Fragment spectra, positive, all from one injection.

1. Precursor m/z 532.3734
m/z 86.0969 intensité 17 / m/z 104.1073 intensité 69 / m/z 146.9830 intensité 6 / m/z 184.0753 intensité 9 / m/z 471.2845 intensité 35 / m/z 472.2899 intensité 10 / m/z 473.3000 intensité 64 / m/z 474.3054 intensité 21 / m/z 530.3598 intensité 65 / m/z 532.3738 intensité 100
A weak lead: LPC O-18:0, C26H56NO6P, [M+Na]+. Estimated probability 0.65. RT = 540 s.
Assigned peaks: 532.3738 = C26H56NNaO6P+ (precursor); 473.3000 = C23H47NaO6P+ loss of C3H9N; 104.1073 = C5H14NO+; 86.0969 = C5H12N+

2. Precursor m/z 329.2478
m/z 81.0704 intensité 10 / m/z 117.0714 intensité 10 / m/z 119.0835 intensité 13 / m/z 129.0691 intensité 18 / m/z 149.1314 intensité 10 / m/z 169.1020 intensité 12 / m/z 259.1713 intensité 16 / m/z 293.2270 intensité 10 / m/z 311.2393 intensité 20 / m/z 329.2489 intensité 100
The ion is C22H33O2+. RT = 543 s

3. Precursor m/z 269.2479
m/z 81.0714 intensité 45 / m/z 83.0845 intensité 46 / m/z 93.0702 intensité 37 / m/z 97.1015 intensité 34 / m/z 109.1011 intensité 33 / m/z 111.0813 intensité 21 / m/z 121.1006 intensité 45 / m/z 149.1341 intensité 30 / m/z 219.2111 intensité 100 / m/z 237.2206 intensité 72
Ion C17H33O2+, likely [M+H]+ of C17H32O2; structure open. Likely class: Fatty Acyls. Estimated probability 0.74. RT = 545 s.
Assigned peaks: 237.2206 = C16H29O+ loss of CH4O; 219.2111 = C16H27+ loss of CH6O2; 121.1006 = C9H13+ loss of C8H20O2; 111.0813 = C7H11O+ loss of C10H22O; 109.1011 = C8H13+ loss of C9H20O2; 97.1015 = C7H13+ loss of C10H20O2; 93.0702 = C7H9+ loss of C10H24O2

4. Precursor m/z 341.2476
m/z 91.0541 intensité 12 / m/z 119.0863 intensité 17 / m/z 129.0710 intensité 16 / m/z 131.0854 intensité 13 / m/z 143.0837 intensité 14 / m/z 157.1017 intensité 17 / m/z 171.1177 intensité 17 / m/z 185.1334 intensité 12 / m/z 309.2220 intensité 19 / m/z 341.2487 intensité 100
A weak lead: FA 22:6;O methyl ester, C23H34O3, [M+H-H2O]+. Estimated probability 0.51. RT = 547 s.
Assigned peaks: 341.2487 = C23H33O2+ (precursor); 309.2220 = C22H29O+ loss of CH4O; 185.1334 = C14H17+ loss of C9H16O2; 171.1177 = C13H15+ loss of C10H18O2; 157.1017 = C12H13+ loss of C11H20O2; 131.0854 = C10H11+; 119.0863 = C9H11+; 91.0541 = C7H7+

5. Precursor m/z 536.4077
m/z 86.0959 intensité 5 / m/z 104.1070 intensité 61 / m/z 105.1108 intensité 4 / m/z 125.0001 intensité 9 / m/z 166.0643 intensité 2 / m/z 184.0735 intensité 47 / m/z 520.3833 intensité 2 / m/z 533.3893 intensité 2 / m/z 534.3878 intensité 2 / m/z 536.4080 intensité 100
A weak lead: LPC O-20:1, C28H58NO6P, [M+H]+. Estimated probability 0.56. RT = 548 s.
Assigned peaks: 536.4080 = C28H59NO6P+ (precursor); 184.0735 = C5H15NO4P+; 125.0001 = C2H6O4P+; 104.1070 = C5H14NO+; 86.0959 = C5H12N+

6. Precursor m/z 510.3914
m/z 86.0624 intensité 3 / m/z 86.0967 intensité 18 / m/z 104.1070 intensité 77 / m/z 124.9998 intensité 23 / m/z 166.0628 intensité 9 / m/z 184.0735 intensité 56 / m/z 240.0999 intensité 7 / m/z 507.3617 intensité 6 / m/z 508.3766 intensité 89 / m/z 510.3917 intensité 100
The ion is C26H57NO6P+. Likely class: Glycerophospholipids. Estimated probability 1.00. RT = 549 s.
Assigned peaks: 510.3917 = C26H57NO6P+ (precursor); 240.0999 = C8H19NO5P+; 184.0735 = C5H15NO4P+; 166.0628 = C5H13NO3P+; 124.9998 = C2H6O4P+; 104.1070 = C5H14NO+; 86.0967 = C5H12N+

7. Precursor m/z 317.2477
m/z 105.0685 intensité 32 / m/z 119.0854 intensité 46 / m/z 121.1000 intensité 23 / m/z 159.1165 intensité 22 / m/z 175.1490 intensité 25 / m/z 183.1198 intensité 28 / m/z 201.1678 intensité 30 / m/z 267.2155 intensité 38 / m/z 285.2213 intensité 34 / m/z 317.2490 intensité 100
The ion is C21H33O2+. RT = 551 s

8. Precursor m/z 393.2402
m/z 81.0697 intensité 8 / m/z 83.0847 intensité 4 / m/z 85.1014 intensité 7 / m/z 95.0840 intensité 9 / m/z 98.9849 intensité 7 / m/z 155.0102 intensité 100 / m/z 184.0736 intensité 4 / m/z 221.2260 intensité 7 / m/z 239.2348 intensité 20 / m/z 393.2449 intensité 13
Best ion formula, uncertain: C19H38O6P+. Estimated probability 0.86. RT = 552 s.
Assigned peaks: 393.2449 = C19H38O6P+ (precursor); 221.2260 = C16H29+ loss of C3H9O6P; 155.0102 = C3H8O5P+; 98.9849 = H4O4P+; 85.1014 = C6H13+; 83.0847 = C6H11+; 81.0697 = C6H9+
Chance of each structure for C19H37O6P [M+H]+: CPA(16:0/0:0), CCCCCCCCCCCCCCCC(=O)OCC1COP(=O)(O)O1: 0.44; something else: 0.56

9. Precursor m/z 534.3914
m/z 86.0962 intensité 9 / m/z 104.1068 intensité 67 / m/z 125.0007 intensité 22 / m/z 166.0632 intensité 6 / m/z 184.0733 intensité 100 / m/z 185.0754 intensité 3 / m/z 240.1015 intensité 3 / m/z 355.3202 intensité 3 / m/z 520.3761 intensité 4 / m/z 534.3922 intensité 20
Ion C28H57NO6P+, likely [M+H]+ of C28H56NO6P; structure open. Likely class: Glycerophospholipids. Estimated probability 0.96. RT = 552 s.
Assigned peaks: 534.3922 = C28H57NO6P+ (precursor); 520.3761 = C27H55NO6P+ loss of CH2; 184.0733 = C5H15NO4P+; 166.0632 = C5H13NO3P+; 125.0007 = C2H6O4P+; 104.1068 = C5H14NO+; 86.0962 = C5H12N+

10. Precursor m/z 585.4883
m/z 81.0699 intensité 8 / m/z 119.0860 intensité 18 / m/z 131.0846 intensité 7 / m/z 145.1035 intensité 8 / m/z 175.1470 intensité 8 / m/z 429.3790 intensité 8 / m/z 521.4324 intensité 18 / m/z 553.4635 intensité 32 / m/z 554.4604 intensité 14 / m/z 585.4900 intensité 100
Best ion formula, uncertain: C38H65O4+. RT = 556 s

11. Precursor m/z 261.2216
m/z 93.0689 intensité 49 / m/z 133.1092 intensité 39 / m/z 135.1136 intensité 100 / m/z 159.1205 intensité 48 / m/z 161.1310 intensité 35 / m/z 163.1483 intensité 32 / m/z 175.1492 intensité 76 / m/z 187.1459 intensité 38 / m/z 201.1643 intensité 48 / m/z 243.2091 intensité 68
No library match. No confident formula. Fragments with one fitting formula: 163.1483 C12H19+. RT = 556 s

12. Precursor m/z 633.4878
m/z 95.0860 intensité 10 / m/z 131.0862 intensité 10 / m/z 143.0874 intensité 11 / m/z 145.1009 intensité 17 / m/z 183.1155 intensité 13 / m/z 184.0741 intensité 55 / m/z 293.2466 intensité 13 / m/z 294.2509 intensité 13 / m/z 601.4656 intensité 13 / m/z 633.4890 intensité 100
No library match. No confident formula. Fragments with one fitting formula: 145.1009 C11H13+, 95.0860 C7H11+. RT = 557 s

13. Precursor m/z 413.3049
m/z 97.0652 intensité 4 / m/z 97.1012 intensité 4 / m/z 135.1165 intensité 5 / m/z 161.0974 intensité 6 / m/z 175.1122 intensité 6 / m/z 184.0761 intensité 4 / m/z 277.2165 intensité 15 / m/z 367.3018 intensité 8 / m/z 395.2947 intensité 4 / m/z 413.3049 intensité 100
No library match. No confident formula. Neutral losses: H2O to 395.2947. Fragments with one fitting formula: 135.1165 C10H15+, 97.1012 C7H13+, 97.0652 C6H9O+. RT = 557 s

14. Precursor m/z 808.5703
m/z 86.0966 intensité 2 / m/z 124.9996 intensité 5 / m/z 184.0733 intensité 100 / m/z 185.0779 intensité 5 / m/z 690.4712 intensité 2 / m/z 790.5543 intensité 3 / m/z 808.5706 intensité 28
Tentatively CCCCCCCCCCCCCCCC(=O)OCC(COP(=O)([O-])OCC[N+](C)(C)C)OC(=O)CCCCCCCC1OOC(CCCCCCCC)O1 or a related isomer (C42H82NO11P, [M+H]+). Likely class: Glycerophospholipids. Estimated probability 0.52. RT = 558 s.
Assigned peaks: 184.0733 = C5H15NO4P+; 124.9996 = C2H6O4P+

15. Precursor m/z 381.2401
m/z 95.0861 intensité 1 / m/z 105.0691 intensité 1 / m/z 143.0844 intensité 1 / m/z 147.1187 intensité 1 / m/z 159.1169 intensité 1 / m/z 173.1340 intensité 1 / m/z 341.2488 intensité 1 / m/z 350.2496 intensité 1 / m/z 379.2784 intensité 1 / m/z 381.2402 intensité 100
Best ion formula, uncertain: C23H34NaO3+. Estimated probability 0.74. RT = 560 s.
Assigned peaks: 381.2402 = C23H34NaO3+ (precursor); 341.2488 = C23H33O2+ loss of HNaO; 159.1169 = C12H15+; 105.0691 = C8H9+; 95.0861 = C7H11+
Chance of each structure for C23H34O3 [M+Na]+: 11beta-Hydroxy-6alpha,11-dimethylpregn-4-ene-3,20-dione, CC(=O)C1CCC2C3CC(C)C4=CC(=O)CCC4(C)C3C(C)(O)CC12C: 0.13; COC1=CC2=CCC3C(CCC4(C)C3CCC4(C)OC(C)=O)C2(C)CC1: 0.06; something else: 0.81

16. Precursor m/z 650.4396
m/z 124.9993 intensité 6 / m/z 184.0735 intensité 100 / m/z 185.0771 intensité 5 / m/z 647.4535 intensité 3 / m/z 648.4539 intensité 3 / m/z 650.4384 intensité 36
A weak lead: PC 25:1;O, C33H64NO9P, [M+H]+. Estimated probability 0.54. RT = 561 s.
Assigned peaks: 650.4384 = C33H65NO9P+ (precursor); 184.0735 = C5H15NO4P+; 124.9993 = C2H6O4P+

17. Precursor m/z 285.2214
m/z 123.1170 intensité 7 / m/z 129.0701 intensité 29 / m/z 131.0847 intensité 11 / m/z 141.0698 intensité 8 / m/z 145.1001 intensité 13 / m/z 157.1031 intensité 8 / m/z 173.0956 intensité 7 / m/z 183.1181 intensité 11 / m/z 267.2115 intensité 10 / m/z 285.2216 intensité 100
The ion is C20H29O+. A better scan would help confirm this. Estimated probability 0.97. RT = 561 s.
Assigned peaks: 285.2216 = C20H29O+ (precursor); 267.2115 = C20H27+ loss of H2O; 173.0956 = C12H13O+ loss of C8H16; 141.0698 = C11H9+ loss of C9H20O; 131.0847 = C10H11+ loss of C10H18O; 129.0701 = C10H9+ loss of C10H20O; 123.1170 = C9H15+ loss of C11H14O

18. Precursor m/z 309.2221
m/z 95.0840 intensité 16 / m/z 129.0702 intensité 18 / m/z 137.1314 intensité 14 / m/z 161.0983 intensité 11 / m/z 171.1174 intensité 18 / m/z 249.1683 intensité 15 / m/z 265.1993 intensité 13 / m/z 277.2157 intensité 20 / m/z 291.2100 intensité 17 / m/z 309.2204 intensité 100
Best ion formula, uncertain: C22H29O+. A better scan would help confirm this. RT = 562 s

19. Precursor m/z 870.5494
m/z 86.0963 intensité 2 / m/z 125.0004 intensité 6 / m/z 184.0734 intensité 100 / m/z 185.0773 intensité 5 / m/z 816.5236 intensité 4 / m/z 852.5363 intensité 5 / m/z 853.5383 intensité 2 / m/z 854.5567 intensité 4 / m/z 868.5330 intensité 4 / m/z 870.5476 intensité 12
Best ion formula, uncertain: C46H81NO12P+. Estimated probability 0.82. RT = 566 s.
Assigned peaks: 870.5476 = C46H81NO12P+ (precursor); 852.5363 = C46H79NO11P+ loss of H2O; 184.0734 = C5H15NO4P+; 125.0004 = C2H6O4P+
Chance of each structure for C46H81NO12P [M+H]+: CCCCCC(O)C=CC1C(=O)CC(O)C1CCCCCCC(=O)OCC(COP(=O)(O)OCC[N+](C)(C)C)OC(=O)CCCCCCCCc1oc(CCC)c(C)c1C: 0.06; CCCCCC(O)C=CC1C(=O)CC(O)C1CCCCCCC(=O)OC(COC(=O)CCCCCCCCc1oc(CCC)c(C)c1C)COP(=O)(O)OCC[N+](C)(C)C: 0.06; something else: 0.88

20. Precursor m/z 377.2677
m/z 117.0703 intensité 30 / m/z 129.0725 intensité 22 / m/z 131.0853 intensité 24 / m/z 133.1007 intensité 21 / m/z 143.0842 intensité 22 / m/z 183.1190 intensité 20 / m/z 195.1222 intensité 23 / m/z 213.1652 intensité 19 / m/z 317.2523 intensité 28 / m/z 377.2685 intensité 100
Best ion formula, uncertain: C23H37O4+. RT = 567 s

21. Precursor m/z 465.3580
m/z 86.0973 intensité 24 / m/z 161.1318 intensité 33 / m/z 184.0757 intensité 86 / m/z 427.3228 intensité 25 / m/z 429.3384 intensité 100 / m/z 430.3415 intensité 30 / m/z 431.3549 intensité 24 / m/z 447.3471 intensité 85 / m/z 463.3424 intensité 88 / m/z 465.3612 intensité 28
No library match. No confident formula. Neutral losses: H2O to 447.3471. RT = 568 s

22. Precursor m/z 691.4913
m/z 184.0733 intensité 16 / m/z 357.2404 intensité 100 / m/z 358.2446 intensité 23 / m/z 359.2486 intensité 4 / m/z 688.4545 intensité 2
Best ion formula, uncertain: C42H68NaO6+. Estimated probability 0.59. RT = 568 s.
Assigned peaks: 357.2404 = C21H34NaO3+; 184.0733 = C9H12O4+•

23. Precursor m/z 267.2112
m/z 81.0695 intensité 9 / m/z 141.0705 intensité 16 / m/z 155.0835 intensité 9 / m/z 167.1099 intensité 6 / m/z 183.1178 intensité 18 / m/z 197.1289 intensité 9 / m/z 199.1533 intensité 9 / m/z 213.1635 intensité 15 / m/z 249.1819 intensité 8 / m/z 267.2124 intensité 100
Best ion formula, uncertain: C20H27+. RT = 569 s

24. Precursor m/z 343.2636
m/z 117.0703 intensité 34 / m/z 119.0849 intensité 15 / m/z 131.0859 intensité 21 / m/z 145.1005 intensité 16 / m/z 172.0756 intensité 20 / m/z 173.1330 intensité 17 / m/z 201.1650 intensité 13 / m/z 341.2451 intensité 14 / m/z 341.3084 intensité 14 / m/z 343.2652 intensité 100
Best ion formula, uncertain: C23H35O2+. RT = 571 s

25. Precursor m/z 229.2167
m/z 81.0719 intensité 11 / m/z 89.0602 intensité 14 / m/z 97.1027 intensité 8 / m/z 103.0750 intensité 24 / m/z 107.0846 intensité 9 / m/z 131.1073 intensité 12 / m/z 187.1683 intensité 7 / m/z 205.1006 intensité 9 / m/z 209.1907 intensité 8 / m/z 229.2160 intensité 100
The ion is C14H29O2+. RT = 574 s

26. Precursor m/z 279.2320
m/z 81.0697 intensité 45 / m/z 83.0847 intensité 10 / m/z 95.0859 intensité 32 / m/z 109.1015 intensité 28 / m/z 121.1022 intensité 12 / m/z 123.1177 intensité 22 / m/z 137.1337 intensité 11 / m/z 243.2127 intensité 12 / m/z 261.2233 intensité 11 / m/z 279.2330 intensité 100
The ion is C18H31O2+. A better scan would help confirm this. Estimated probability 0.98. RT = 574 s.
Assigned peaks: 279.2330 = C18H31O2+ (precursor); 123.1177 = C9H15+ loss of C9H16O2; 121.1022 = C9H13+ loss of C9H18O2; 109.1015 = C8H13+ loss of C10H18O2; 95.0859 = C7H11+ loss of C11H20O2; 83.0847 = C6H11+ loss of C12H20O2; 81.0697 = C6H9+ loss of C12H22O2

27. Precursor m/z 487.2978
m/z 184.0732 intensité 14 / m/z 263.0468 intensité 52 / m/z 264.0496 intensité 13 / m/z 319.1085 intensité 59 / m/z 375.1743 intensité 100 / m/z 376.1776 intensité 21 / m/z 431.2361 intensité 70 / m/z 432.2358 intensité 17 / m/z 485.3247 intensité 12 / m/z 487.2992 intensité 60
Best ion formula, uncertain: C29H44O4P+. A better scan would help confirm this. RT = 576 s

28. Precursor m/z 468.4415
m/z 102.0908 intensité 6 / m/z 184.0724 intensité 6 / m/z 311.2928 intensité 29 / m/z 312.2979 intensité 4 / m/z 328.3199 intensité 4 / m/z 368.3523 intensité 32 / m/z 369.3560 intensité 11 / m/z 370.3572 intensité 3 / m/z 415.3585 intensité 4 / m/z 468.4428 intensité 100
The ion is C29H58NO3+. A better scan would help confirm this. RT = 577 s

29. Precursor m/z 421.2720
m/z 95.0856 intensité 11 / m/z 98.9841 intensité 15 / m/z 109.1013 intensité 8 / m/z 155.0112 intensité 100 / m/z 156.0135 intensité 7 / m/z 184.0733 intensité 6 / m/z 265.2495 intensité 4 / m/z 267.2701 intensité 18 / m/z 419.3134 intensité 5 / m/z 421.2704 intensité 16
Best ion formula, uncertain: C21H42O6P+. Estimated probability 0.70. RT = 579 s.
Assigned peaks: 421.2704 = C21H42O6P+ (precursor); 155.0112 = C3H8O5P+; 109.1013 = C8H13+; 98.9841 = H4O4P+; 95.0856 = C7H11+

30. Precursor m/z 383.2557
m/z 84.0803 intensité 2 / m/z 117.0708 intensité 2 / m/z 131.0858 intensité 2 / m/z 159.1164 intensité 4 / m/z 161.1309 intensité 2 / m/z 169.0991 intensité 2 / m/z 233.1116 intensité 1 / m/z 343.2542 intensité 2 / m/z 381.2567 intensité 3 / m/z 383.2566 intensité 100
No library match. No confident formula. Fragments with one fitting formula: 159.1164 C12H15+, 131.0858 C10H11+, 84.0803 C5H10N+. RT = 581 s

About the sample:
Organism or sample type: Homo sapiens
Acquired on: maXis 4G
Study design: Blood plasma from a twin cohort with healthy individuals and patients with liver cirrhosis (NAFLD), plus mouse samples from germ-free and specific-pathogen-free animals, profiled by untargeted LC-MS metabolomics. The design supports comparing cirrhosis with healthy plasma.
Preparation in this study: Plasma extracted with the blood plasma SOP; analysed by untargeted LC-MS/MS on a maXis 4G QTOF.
Clinical group: healthy
Material: blood plasma
Project: Nobel twin study blood plasma
Accession: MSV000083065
